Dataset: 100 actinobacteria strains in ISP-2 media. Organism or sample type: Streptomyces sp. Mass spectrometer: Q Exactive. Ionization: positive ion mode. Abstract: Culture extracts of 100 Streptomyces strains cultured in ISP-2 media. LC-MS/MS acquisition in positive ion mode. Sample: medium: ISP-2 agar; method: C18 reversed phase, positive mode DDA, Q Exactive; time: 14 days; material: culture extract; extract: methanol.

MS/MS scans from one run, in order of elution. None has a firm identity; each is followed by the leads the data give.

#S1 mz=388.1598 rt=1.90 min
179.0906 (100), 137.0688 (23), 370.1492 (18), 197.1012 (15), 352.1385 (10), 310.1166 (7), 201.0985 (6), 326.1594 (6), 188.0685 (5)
Likely formula C16H23N5O5 ([M+Na]+, ion C16H23N5NaO5+). Class: Carboxylic acids and derivatives. This ion alone may not settle the call.
Peak formulas, by exact mass: 137.0688 C5H10N2NaO+ | 188.0685 C9H11NNaO2+ | 197.1012 C6H14N4NaO2+ | 201.0985 C7H13N4O3+ | 310.1166 C15H17N3NaO3+ (CH6N2O2 lost) | 326.1594 C15H21N5NaO2+ (CH2O3 lost) | 370.1492 C16H21N5NaO4+ (H2O lost)

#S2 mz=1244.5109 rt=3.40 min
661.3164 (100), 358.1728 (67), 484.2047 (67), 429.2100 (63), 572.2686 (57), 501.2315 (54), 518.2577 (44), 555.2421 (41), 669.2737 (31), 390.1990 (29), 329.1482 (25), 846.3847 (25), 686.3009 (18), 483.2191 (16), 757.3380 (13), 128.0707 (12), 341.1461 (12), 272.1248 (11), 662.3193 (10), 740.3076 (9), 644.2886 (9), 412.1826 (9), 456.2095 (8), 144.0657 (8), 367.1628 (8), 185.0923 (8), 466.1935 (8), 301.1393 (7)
By mass alone: 144.0657 C6H10NO3+, 128.0707 C6H10NO2+.

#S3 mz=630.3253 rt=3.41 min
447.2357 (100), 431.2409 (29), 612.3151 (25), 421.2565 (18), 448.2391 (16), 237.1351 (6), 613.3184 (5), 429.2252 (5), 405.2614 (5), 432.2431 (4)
Losses from the precursor: H2O to 612.3151.

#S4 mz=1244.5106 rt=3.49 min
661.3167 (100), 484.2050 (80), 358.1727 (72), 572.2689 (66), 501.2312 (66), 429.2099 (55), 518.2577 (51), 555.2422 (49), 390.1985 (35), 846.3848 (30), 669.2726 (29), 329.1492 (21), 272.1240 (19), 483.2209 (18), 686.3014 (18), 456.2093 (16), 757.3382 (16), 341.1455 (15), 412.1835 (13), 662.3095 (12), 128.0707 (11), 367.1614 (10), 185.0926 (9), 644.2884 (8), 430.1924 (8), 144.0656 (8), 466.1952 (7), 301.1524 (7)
By mass alone: 144.0656 C6H10NO3+, 128.0707 C6H10NO2+.

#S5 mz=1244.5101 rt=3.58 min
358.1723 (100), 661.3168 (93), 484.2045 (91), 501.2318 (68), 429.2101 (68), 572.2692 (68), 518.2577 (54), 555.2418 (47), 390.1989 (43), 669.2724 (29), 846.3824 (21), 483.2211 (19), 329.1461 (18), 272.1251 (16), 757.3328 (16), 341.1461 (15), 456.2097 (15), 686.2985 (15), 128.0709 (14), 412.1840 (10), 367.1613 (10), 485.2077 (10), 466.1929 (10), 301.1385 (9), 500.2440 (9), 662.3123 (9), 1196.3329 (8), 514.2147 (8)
By mass alone: 128.0709 C6H10NO2+.

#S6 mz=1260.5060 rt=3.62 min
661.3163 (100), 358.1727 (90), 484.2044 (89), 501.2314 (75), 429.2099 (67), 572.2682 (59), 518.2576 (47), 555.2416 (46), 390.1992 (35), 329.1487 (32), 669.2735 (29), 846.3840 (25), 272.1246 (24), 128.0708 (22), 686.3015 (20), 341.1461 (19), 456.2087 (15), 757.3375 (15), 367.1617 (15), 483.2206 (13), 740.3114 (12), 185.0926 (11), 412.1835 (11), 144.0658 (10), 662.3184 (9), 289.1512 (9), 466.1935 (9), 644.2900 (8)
By mass alone: 144.0658 C6H10NO3+, 128.0708 C6H10NO2+.

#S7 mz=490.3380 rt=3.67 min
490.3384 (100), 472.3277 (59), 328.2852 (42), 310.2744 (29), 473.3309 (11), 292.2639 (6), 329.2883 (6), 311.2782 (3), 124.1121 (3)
Likely formula C25H47NO8 ([M+H]+, ion C25H48NO8+).
Peak formulas, by exact mass: 124.1121 C8H14N+ | 292.2639 C19H34NO+ | 310.2744 C19H36NO2+ | 328.2852 C19H38NO3+ | 472.3277 C25H46NO7+ (H2O lost) | 490.3384 precursor

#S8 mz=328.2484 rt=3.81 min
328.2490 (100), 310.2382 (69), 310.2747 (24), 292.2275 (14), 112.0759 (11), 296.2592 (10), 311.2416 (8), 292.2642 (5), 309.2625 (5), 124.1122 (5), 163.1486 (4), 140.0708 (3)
Likely formula C18H33NO4 ([M+H]+, ion C18H34NO4+).
Peak formulas, by exact mass: 112.0759 C6H10NO+ | 124.1122 C8H14N+ | 140.0708 C7H10NO2+ | 163.1486 C12H19+ | 292.2275 C18H30NO2+ (2 H2O lost) | 310.2382 C18H32NO3+ (H2O lost) | 328.2490 precursor

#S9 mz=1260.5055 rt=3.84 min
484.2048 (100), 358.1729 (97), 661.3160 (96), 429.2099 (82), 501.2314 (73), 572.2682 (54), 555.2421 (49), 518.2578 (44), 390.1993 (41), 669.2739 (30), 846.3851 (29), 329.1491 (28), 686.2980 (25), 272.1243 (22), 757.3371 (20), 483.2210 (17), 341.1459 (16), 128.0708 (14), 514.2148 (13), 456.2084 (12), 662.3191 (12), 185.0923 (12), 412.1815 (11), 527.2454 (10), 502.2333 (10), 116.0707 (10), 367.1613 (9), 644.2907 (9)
By mass alone: 128.0708 C6H10NO2+, 116.0707 C5H10NO2+.

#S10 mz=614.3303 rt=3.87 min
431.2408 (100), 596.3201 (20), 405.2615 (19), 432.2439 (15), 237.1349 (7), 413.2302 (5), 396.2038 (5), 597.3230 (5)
Best ion formula, uncertain: C30H44N7O7+.
Peak formulas, by exact mass: 237.1349 C11H17N4O2+ | 596.3201 C30H42N7O6+ (H2O lost)

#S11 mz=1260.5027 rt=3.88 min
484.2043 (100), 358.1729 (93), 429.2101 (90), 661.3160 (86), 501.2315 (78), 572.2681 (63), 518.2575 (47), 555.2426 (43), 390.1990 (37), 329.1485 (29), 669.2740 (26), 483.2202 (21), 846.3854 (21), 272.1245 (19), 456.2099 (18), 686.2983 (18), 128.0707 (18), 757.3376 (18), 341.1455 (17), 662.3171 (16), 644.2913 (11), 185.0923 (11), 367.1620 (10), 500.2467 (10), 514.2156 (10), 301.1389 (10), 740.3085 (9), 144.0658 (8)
By mass alone: 144.0658 C6H10NO3+, 128.0707 C6H10NO2+.

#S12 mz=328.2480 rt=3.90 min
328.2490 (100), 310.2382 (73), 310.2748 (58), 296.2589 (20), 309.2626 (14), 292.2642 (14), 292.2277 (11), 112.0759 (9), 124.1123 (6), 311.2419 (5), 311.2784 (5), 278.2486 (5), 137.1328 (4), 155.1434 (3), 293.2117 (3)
Likely formula C18H33NO4 ([M+H]+, ion C18H34NO4+).

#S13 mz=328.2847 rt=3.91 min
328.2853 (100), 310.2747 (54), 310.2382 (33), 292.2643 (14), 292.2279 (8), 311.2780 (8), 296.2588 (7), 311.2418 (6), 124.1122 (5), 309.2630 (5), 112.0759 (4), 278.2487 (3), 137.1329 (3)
Likely formula C19H37NO3 ([M+H]+, ion C19H38NO3+).
Peak formulas, by exact mass: 112.0759 C6H10NO+ | 124.1122 C8H14N+ | 137.1329 C10H17+ | 278.2487 C18H32NO+ (CH6O2 lost) | 292.2643 C19H34NO+ (2 H2O lost) | 296.2588 C18H34NO2+ (CH4O lost) | 310.2747 C19H36NO2+ (H2O lost) | 328.2853 precursor

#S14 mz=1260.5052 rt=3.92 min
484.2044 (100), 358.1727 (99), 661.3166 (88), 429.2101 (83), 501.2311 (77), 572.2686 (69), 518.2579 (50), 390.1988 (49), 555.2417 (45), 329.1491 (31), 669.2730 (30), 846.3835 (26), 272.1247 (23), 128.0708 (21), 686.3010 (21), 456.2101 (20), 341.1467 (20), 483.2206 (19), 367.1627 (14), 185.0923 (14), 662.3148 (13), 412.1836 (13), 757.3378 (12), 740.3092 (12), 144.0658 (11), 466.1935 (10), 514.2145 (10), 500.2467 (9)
By mass alone: 144.0658 C6H10NO3+, 128.0708 C6H10NO2+.

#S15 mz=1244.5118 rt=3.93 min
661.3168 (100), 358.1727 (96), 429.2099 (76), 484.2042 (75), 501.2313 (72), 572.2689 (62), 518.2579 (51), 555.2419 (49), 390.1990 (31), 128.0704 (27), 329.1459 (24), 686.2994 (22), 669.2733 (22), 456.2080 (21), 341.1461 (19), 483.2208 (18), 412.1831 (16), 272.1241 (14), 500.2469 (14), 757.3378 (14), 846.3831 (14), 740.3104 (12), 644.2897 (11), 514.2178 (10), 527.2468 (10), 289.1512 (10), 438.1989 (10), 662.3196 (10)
No annotation.

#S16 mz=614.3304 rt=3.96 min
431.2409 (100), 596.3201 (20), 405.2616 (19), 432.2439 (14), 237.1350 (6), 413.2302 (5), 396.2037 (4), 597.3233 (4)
Best ion formula, uncertain: C30H44N7O7+.
Peak formulas, by exact mass: 237.1350 C11H17N4O2+ | 596.3201 C30H42N7O6+ (H2O lost)

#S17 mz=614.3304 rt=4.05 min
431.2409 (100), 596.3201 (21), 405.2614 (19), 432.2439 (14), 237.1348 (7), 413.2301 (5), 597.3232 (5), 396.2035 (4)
Best ion formula, uncertain: C30H44N7O7+.
Peak formulas, by exact mass: 237.1348 C11H17N4O2+ | 596.3201 C30H42N7O6+ (H2O lost)

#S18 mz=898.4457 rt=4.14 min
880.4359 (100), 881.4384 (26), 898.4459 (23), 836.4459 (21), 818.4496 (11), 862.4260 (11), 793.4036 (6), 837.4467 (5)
Losses from the precursor: H2O to 880.4359, 2 H2O to 862.4260.

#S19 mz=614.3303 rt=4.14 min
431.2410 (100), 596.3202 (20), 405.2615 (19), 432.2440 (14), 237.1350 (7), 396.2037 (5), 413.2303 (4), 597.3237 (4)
Best ion formula, uncertain: C30H44N7O7+.
Peak formulas, by exact mass: 237.1350 C11H17N4O2+ | 596.3202 C30H42N7O6+ (H2O lost)
